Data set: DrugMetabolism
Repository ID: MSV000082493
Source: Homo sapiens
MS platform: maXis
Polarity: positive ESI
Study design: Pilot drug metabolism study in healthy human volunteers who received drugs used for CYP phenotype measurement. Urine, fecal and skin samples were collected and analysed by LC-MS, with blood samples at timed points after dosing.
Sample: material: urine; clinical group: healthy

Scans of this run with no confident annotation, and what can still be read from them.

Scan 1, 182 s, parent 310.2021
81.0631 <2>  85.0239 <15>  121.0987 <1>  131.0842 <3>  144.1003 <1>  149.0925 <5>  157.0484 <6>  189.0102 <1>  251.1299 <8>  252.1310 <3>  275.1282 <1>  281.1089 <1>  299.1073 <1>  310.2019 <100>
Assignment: Composition C17H28NO4+; not identified further.

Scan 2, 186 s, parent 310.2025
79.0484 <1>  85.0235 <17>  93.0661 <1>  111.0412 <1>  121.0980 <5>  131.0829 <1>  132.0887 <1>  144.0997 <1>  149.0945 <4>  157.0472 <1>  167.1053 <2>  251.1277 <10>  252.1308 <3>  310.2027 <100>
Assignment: Best ion formula, uncertain: C17H28NO4+. A better scan would help confirm this.

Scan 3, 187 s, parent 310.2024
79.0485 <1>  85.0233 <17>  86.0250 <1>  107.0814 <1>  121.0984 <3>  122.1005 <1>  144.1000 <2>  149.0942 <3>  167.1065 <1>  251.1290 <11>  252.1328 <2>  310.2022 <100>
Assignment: Best ion formula, uncertain: C17H28NO4+. A better scan would help confirm this.

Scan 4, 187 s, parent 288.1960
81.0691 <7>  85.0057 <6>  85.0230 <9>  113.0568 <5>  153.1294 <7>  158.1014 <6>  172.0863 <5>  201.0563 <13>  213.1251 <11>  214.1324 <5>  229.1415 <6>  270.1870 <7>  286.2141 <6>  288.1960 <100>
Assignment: Best ion formula, uncertain: C18H26NO2+. A better scan would help confirm this.

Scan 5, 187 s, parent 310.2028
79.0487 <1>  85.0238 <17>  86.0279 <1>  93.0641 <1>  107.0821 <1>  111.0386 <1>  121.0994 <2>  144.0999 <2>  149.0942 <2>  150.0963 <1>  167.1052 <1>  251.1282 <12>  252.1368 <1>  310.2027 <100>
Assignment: Best ion formula, uncertain: C17H28NO4+. A better scan would help confirm this.

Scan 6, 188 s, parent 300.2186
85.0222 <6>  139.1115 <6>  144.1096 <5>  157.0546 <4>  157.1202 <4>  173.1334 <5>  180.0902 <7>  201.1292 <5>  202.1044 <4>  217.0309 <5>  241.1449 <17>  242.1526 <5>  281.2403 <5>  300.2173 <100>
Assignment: Best ion formula, uncertain: C16H30NO4+. A better scan would help confirm this.

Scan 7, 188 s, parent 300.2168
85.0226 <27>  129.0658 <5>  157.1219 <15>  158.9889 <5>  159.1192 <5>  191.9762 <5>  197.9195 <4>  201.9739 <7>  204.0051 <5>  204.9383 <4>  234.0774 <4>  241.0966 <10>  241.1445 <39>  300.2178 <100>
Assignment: Best ion formula, uncertain: C16H30NO4+. A better scan would help confirm this.

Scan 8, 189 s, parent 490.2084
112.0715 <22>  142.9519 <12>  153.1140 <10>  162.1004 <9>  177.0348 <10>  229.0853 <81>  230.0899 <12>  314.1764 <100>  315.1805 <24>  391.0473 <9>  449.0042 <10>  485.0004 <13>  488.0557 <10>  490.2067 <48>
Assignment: Ion C25H32NO9+, likely [M+H]+ of C25H31NO9; structure open. A better scan would help confirm this.
Candidates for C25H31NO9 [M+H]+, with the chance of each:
- COc1cc(C=CC=CC=CC(=O)N2CCCCC2)ccc1OC1OC(C(=O)O)C(O)C(O)C1O (in silico), p=0.12
- other, p=0.88
Peaks:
- 229.0853: C14H13O3+
- 314.1764: C19H24NO3+ (loss of C6H8O6)
- 490.2067: C25H32NO9+ precursor
